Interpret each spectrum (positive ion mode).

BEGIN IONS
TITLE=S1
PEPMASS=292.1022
69.973 165
84.044 62 C4H6NO+
88.039 59 C3H6NO2+
116.070 999 C5H10NO2+
130.049 153 C5H8NO3+
161.070 134
194.103 399 C7H16NO5+ loss of C4H2O3
194.117 338
195.087 55 C7H15O6+ loss of C4H3NO2
END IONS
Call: Tentative composition C11H18NO8+. Confidence 0.75.

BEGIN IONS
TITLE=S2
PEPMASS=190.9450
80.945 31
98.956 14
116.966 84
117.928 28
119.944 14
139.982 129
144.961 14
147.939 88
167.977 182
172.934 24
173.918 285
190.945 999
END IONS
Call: Likely 5-Bromouracil, O=c1[nH]cc(Br)c(=O)[nH]1 (C4H3BrN2O2, [M+H]+).

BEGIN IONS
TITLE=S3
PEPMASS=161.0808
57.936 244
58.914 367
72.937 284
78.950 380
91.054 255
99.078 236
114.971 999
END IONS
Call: Ion C7H13O4+, likely [M+H]+ of C7H12O4; structure open. Much of the strong signal is not assigned to this ion.

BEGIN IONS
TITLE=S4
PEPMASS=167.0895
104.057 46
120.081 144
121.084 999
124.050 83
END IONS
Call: Mass differences fit CH2O2 to 121.084. No confident formula. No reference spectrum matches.

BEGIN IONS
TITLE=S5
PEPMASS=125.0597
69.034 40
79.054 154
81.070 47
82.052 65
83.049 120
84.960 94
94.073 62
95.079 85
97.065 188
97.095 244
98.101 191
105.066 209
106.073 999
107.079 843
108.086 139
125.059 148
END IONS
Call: Ion C7H9O2+, likely [M+H]+ of C7H8O2; structure open. Much of the strong signal is not assigned to this ion.

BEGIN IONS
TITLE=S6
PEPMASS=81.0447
54.034 999 C3H4N+ loss of HCN
81.045 820 C4H5N2+ (precursor)
END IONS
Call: Ion C4H5N2+, likely [M+H]+ of C4H4N2; structure open. Confidence 0.91.
Ranked candidates: Pyrimidine, c1cncnc1 as [M+H]+ 0.34 | 1H-imidazol-5-ylmethanol, OCc1cnc[nH]1 as [M+H-H2O]+ 0.07 | Pyrazine, c1cnccn1 as [M+H]+ 0.03 | other 0.56

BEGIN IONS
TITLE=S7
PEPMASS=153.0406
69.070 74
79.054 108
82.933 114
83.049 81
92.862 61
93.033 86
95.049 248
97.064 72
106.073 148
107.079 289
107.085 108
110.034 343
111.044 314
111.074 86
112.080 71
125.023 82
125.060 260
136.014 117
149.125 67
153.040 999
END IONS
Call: Ion C5H5N4O2+, likely [M+H]+ of C5H4N4O2; structure open.

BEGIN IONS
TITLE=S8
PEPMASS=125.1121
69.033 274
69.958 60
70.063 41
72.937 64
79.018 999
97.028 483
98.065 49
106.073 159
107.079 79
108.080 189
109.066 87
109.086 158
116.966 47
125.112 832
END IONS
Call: No confident formula. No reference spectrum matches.

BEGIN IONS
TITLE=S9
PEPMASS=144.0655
84.044 999 C4H6NO+ loss of C2H4O2
116.972 307
117.979 183
121.966 80
144.065 101 C6H10NO3+ (precursor)
END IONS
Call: Tentative composition C6H10NO3+. The call may need more than this one scan. Confidence 0.76.

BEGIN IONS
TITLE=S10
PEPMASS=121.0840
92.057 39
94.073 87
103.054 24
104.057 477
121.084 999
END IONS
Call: Mass differences fit NH3 to 104.057, HCN to 94.073. No confident formula. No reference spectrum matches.

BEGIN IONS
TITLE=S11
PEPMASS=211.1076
55.055 113 C4H7+
70.065 363 C4H8N+
71.049 62 C4H7O+
81.070 19 C6H9+
83.085 20 C6H11+
86.060 127 C4H8NO+
98.060 49 C5H8NO+
101.060 19 C5H9O2+
111.044 40 C6H7O2+
114.055 140 C5H8NO2+ loss of C5H7NO
194.103 29
194.117 197
211.107 999 C10H15N2O3+ (precursor)
END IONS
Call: Ion C10H15N2O3+, likely [M+H]+ of C10H14N2O3; structure open. Likely class: Carboxylic acids and derivatives. Confidence 0.70.
Ranked candidates for C10H14N2O3 [M+H]+: Cyclic-Pro-hyp, O=C1C2CC(O)CN2C(=O)C2CCCN12 0.39 | other 0.61

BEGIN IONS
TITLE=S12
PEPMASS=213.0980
170.079 482 C6H10N4O2+•
185.103 999 C7H13N4O2+ loss of CO
194.118 227
213.099 54 C8H13N4O3+ (precursor)
END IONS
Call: Likely CN(C=O)c1c(N)n(C)c(=O)n(C)c1=O (C8H12N4O3, [M+H]+). Likely class: Diazines. Confidence 0.70.
Ranked candidates for C8H12N4O3 [M+H]+: CN(C=O)c1c(N)n(C)c(=O)n(C)c1=O 0.70 | other 0.30

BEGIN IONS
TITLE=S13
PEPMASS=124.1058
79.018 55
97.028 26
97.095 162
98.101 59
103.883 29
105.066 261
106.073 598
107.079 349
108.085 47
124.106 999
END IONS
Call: Mass differences fit NH3 to 107.079, HCN to 97.095. No confident formula. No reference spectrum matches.

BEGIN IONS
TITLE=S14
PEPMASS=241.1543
58.065 65 C3H8N+
70.906 7
84.081 38 C5H10N+
89.059 15
128.107 25 C7H14NO+
194.117 101 C11H16NO2+ loss of CH5NO
195.122 86
196.096 42 C10H14NO3+ loss of C2H7N
241.154 999 C12H21N2O3+ (precursor)
END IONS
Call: Tentative composition C12H21N2O3+. Confidence 0.75.

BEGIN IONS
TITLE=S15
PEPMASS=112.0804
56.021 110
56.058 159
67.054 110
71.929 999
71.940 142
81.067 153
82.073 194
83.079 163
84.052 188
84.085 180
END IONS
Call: Mass differences fit CO to 84.085. No confident formula. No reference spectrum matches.

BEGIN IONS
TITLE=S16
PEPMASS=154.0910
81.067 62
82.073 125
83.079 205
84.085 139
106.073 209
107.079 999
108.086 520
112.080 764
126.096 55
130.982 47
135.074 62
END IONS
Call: Mass differences fit C2H2O to 112.080, CH2O2 to 108.086. No confident formula. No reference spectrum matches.

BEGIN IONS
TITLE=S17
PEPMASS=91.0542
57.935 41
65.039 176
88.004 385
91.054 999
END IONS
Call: Tentative composition C7H7+.

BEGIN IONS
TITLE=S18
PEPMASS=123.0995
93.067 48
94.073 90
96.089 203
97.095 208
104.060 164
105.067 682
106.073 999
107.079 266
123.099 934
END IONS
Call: Mass differences fit NH3 to 106.073, HCN to 96.089. No confident formula. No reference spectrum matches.

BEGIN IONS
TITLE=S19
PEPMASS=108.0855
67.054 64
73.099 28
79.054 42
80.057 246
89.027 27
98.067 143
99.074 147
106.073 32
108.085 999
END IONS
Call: No confident formula. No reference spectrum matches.

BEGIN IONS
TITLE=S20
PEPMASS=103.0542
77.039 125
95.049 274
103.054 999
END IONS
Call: Tentative composition C8H7+.

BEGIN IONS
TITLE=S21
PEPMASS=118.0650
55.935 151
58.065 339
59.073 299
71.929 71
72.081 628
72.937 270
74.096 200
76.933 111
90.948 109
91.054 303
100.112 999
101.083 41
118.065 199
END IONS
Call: Composition C8H8N+; not identified further. Much of the strong signal is not assigned to this ion.

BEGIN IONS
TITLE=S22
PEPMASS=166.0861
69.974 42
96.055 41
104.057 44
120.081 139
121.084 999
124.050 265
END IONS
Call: Composition C9H12NO2+; not identified further. Much of the strong signal is not assigned to this ion.
